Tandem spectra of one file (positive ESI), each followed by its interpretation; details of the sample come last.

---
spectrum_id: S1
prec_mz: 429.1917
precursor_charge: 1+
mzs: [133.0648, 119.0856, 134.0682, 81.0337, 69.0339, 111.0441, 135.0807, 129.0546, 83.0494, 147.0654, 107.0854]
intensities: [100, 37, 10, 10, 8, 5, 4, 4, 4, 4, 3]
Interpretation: Tentative composition C24H29O7+. Estimated probability 0.88. tR 200 s.
Peak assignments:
69.0339 = C4H5O+
81.0337 = C5H5O+
83.0494 = C5H7O+
111.0441 = C6H7O2+
119.0856 = C9H11+
129.0546 = C6H9O3+
133.0648 = C9H9O+
135.0807 = C9H11O+

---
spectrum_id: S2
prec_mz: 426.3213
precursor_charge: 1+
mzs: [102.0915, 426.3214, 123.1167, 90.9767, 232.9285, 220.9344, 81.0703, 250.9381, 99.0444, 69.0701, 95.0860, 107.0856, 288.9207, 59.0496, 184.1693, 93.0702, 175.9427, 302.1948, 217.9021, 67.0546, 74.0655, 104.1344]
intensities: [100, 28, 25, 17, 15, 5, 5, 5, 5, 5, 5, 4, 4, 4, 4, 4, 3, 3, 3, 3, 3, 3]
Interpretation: Tentative composition C24H44NO5+. Estimated probability 0.61. tR 197 s.
Peak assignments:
69.0701 = C5H9+
81.0703 = C6H9+
95.0860 = C7H11+
99.0444 = C5H7O2+
102.0915 = C5H12NO+
107.0856 = C8H11+
123.1167 = C9H15+
426.3214 = C24H44NO5+ precursor

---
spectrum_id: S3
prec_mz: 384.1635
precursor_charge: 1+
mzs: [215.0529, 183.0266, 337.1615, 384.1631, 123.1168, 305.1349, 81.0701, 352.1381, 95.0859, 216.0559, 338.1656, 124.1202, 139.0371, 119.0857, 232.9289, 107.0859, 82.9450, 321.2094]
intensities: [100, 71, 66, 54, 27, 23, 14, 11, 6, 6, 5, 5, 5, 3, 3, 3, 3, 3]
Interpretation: Ion C16H27NNaO8+, likely [M+Na]+ of C16H27NO8; structure open. Estimated probability 0.72. tR 202 s.
Peak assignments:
81.0701 = C6H9+
95.0859 = C7H11+
123.1168 = C9H15+
139.0371 = C5H8NaO3+
183.0266 = C6H8NaO5+
215.0529 = C7H12NaO6+
305.1349 = C15H22NaO5+
352.1381 = C15H23NNaO7+
384.1631 = C16H27NNaO8+ precursor

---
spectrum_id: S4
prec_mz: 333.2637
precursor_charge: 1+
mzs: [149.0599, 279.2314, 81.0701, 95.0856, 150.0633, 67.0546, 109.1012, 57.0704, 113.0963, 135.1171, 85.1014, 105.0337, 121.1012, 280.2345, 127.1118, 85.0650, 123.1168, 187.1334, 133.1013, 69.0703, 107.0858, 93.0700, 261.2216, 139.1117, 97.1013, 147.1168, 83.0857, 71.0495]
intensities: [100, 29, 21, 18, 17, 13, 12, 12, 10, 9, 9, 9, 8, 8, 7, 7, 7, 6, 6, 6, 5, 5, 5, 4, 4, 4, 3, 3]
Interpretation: Ion formula C18H37O5+; adduct and structure open. tR 203 s.

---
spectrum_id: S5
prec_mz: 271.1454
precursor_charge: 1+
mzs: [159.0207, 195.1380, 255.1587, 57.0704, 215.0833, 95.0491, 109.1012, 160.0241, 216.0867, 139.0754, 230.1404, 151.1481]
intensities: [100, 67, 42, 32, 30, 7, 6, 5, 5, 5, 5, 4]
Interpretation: Ion C14H24O3P+, likely [M+H]+ of C14H23O3P; structure open. Class: Benzene and substituted derivatives. Estimated probability 0.70. tR 197 s.
Peak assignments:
57.0704 = C4H9+
109.1012 = C8H13+
159.0207 = C6H8O3P+
215.0833 = C10H16O3P+
Ranked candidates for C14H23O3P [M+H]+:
0.05 bis(2-methylpropyl) phenyl phosphite, CC(C)COP(OCC(C)C)Oc1ccccc1
0.05 dibutyl phenyl phosphite, CCCCOP(OCCCC)Oc1ccccc1
0.90 not listed

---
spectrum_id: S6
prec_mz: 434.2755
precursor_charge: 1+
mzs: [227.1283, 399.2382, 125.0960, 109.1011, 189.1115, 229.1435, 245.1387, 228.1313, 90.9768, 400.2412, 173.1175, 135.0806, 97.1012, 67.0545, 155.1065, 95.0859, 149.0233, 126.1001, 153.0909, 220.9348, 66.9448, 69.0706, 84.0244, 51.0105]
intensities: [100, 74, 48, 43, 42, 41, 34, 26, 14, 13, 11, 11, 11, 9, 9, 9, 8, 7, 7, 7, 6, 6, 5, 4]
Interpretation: Ion C21H40NO8+, likely [M+NH4]+ of C21H36O8; structure open. Estimated probability 0.96. tR 198 s.
Peak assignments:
67.0545 = C5H7+
69.0706 = C5H9+
95.0859 = C7H11+
97.1012 = C7H13+
109.1011 = C8H13+
125.0960 = C8H13O+
135.0806 = C9H11O+
149.0233 = C8H5O3+
153.0909 = C9H13O2+
155.1065 = C9H15O2+
173.1175 = C9H17O3+
189.1115 = C9H17O4+
227.1283 = C12H19O4+
229.1435 = C12H21O4+
245.1387 = C12H21O5+
399.2382 = C21H35O7+

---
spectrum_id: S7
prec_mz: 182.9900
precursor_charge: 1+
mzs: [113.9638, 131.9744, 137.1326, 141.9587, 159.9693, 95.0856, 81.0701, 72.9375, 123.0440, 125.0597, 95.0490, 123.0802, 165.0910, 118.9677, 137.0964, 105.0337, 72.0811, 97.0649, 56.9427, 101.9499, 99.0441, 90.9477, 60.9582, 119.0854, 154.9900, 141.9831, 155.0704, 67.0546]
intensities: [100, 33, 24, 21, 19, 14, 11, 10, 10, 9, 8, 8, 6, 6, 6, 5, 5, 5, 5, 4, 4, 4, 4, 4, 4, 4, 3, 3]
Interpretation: Likely inorganic or metal-containing ion. A better scan would help confirm this. Estimated probability 0.78. tR 203 s.

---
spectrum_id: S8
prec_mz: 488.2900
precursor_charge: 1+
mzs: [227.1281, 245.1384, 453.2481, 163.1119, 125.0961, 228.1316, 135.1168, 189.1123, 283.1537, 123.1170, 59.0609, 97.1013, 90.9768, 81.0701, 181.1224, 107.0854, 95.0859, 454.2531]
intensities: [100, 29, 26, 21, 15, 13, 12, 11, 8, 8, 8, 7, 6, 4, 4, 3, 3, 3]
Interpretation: Low-mass fragments fit 135.1168 C10H15+, 123.1170 C9H15+, 97.1013 C7H13+, 59.0609 C2H7N2+. tR 202 s.

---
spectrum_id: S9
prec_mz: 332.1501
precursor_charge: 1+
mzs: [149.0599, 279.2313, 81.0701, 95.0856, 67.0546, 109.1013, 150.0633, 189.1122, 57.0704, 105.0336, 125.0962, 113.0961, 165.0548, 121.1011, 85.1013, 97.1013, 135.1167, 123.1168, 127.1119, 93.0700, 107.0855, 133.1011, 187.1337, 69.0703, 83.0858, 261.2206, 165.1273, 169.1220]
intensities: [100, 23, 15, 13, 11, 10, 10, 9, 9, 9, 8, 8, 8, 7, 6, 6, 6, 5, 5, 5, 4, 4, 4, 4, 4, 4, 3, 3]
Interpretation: [M+NH4]+ of C18H18O5; probably Diethylene glycol dibenzoate, O=C(OCCOCCOC(=O)c1ccccc1)c1ccccc1 or a near isomer. Estimated probability 0.75. tR 201 s.
Peak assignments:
57.0704 = C4H9+
67.0546 = C5H7+
81.0701 = C6H9+
85.1013 = C6H13+
93.0700 = C7H9+
95.0856 = C7H11+
97.1013 = C7H13+
105.0336 = C7H5O+
107.0855 = C8H11+
109.1013 = C8H13+
113.0961 = C7H13O+
121.1011 = C9H13+
123.1168 = C9H15+
125.0962 = C8H13O+
127.1119 = C8H15O+
133.1011 = C10H13+
135.1167 = C10H15+
149.0599 = C9H9O2+
165.0548 = C9H9O3+
189.1122 = C9H17O4+
Ranked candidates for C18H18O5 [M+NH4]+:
0.40 Diethylene glycol dibenzoate, O=C(OCCOCCOC(=O)c1ccccc1)c1ccccc1
0.60 not listed

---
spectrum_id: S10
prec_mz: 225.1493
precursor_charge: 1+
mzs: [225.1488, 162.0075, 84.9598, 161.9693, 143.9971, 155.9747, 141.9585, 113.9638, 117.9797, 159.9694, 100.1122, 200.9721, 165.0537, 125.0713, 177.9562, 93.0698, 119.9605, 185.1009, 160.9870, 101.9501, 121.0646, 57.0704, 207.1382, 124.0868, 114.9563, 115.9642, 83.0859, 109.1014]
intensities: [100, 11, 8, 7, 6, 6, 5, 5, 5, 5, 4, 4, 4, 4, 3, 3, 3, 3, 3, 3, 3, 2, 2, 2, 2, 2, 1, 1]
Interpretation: Ion formula C13H21O3+; adduct and structure open. A better scan would help confirm this. tR 196 s.

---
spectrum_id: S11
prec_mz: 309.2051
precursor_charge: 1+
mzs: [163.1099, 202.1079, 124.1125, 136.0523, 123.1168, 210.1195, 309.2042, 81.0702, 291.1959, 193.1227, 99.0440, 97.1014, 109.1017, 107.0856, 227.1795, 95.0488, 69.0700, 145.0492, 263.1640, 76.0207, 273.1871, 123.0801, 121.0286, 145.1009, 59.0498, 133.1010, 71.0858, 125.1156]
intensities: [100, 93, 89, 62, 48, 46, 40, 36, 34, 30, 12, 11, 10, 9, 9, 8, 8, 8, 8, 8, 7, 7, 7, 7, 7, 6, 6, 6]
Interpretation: Ion formula C18H29O4+; adduct and structure open. A better scan would help confirm this. Much of the strong signal is not assigned to this ion. tR 198 s.

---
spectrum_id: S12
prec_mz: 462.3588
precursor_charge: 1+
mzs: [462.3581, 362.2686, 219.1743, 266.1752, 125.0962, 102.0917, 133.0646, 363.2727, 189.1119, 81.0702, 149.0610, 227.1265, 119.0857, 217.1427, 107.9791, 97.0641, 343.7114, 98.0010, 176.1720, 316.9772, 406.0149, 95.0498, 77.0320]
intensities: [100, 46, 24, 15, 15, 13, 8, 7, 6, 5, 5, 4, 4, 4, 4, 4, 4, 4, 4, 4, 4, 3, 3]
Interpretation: Ion C28H48NO4+, likely [M+H]+ of C28H47NO4; structure open. Estimated probability 0.82. tR 204 s.
Peak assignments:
81.0702 = C6H9+
95.0498 = C6H7O+
97.0641 = C6H9O+
102.0917 = C5H12NO+
119.0857 = C9H11+
125.0962 = C8H13O+
133.0646 = C9H9O+
189.1119 = C9H17O4+
217.1427 = C11H21O4+
219.1743 = C15H23O+
227.1265 = C12H19O4+
266.1752 = C15H24NO3+
362.2686 = C22H36NO3+
462.3581 = C28H48NO4+ precursor
Ranked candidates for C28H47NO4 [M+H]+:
0.21 CCCCc1cc(CCC(=O)OCCN2C(C)(C)CC(O)CC2(C)C)cc(CCCC)c1O
0.09 CC(C)(C)c1cc(CCC(=O)OCCN2C(C)(C)CC(O)CC2(C)C)cc(C(C)(C)C)c1O (in silico)
0.08 CC(C)(C)c1cc(CCC(=O)OC2CC(C)(C)N(CCO)C(C)(C)C2)cc(C(C)(C)C)c1O
0.62 not listed

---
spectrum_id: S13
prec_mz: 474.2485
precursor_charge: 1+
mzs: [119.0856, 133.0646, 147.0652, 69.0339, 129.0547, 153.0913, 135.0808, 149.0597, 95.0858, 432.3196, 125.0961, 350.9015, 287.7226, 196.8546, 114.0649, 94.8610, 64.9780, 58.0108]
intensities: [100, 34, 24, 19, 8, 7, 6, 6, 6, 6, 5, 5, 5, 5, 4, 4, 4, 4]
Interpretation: Low-mass fragments fit 135.0808 C9H11O+, 119.0856 C9H11+, 95.0858 C7H11+, 69.0339 C4H5O+. Tentative formulas, best first: C26H36NO7+ (70% of fragment height). tR 201 s.

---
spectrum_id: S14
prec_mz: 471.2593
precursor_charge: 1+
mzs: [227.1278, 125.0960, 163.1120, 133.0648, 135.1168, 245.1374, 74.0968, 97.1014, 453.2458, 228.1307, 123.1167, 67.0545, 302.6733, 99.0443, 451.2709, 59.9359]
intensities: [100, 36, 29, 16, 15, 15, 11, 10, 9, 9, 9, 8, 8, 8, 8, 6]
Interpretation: Tentative composition C24H39O9+. Estimated probability 0.51. tR 203 s.
Peak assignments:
67.0545 = C5H7+
97.1014 = C7H13+
99.0443 = C5H7O2+
123.1167 = C9H15+
125.0960 = C8H13O+
133.0648 = C9H9O+
135.1168 = C10H15+
163.1120 = C11H15O+
227.1278 = C12H19O4+
245.1374 = C12H21O5+
453.2458 = C24H37O8+

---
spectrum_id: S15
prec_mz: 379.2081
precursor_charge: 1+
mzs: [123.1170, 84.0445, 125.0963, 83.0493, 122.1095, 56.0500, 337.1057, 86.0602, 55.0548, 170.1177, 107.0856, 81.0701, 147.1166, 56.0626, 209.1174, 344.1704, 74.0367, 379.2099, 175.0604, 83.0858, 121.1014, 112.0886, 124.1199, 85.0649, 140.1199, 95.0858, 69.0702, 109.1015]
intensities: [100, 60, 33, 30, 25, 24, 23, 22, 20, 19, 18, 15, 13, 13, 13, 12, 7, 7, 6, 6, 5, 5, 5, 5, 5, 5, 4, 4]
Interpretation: Tentative composition C16H31N2O8+. Estimated probability 0.61. tR 201 s.
Peak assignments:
55.0548 = C4H7+
56.0500 = C3H6N+
69.0702 = C5H9+
81.0701 = C6H9+
83.0493 = C5H7O+
83.0858 = C6H11+
84.0445 = C4H6NO+
85.0649 = C5H9O+
86.0602 = C4H8NO+
95.0858 = C7H11+
107.0856 = C8H11+
121.1014 = C9H13+
123.1170 = C9H15+
125.0963 = C8H13O+
147.1166 = C11H15+
170.1177 = C9H16NO2+
175.0604 = C7H11O5+
344.1704 = C16H26NO7+
379.2099 = C16H31N2O8+ precursor

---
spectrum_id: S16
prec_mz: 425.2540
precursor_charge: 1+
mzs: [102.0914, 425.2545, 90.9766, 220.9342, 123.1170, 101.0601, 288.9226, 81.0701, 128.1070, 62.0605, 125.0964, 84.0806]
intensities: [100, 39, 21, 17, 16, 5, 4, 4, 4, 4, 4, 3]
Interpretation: Tentative composition C23H37O7+. A better scan would help confirm this. Much of the strong signal is not assigned to this ion. tR 197 s.

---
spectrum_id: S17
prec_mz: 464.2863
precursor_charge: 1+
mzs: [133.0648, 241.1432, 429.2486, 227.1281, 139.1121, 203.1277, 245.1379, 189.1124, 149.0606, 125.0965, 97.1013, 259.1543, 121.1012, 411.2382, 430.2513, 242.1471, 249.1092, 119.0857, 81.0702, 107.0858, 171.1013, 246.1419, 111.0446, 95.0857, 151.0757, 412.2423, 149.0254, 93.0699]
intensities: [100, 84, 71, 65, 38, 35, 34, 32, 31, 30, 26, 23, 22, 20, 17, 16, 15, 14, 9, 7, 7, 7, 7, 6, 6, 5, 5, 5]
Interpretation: Tentative composition C22H42NO9+. tR 195 s.
Peak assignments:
81.0702 = C6H9+
93.0699 = C7H9+
95.0857 = C7H11+
97.1013 = C7H13+
107.0858 = C8H11+
111.0446 = C6H7O2+
119.0857 = C9H11+
121.1012 = C9H13+
125.0965 = C8H13O+
133.0648 = C9H9O+
139.1121 = C9H15O+
149.0606 = C9H9O2+
151.0757 = C9H11O2+
171.1013 = C9H15O3+
189.1124 = C9H17O4+
203.1277 = C10H19O4+
227.1281 = C12H19O4+
241.1432 = C13H21O4+
245.1379 = C12H21O5+
259.1543 = C13H23O5+
411.2382 = C22H35O7+
429.2486 = C22H37O8+

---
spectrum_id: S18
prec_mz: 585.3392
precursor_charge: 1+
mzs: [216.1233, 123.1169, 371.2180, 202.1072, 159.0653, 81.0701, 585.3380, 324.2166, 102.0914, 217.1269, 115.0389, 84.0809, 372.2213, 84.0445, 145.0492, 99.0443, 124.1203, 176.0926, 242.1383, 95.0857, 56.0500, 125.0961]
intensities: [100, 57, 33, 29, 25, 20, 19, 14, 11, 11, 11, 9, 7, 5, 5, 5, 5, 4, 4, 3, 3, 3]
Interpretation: Tentative composition C29H49N2O10+. Estimated probability 0.58. tR 196 s.
Peak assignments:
81.0701 = C6H9+
84.0445 = C4H6NO+
84.0809 = C5H10N+
99.0443 = C5H7O2+
102.0914 = C5H12NO+
115.0389 = C5H7O3+
123.1169 = C9H15+
145.0492 = C6H9O4+
159.0653 = C7H11O4+
176.0926 = C7H14NO4+
202.1072 = C9H16NO4+
216.1233 = C10H18NO4+
324.2166 = C18H30NO4+
371.2180 = C18H31N2O6+
585.3380 = C29H49N2O10+ precursor

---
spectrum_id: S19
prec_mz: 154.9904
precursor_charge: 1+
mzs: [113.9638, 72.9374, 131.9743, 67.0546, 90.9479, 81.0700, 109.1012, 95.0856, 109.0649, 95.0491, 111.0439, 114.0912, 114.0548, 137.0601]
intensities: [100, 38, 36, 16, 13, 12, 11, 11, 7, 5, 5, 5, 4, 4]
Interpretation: Probably not a sample metabolite as such: iron adduct ion, FeC4H7N2O+. Estimated probability 0.95. tR 195 s.

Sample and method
MS platform: Q Exactive
Method: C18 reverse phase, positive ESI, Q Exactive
Run type: blank
MassIVE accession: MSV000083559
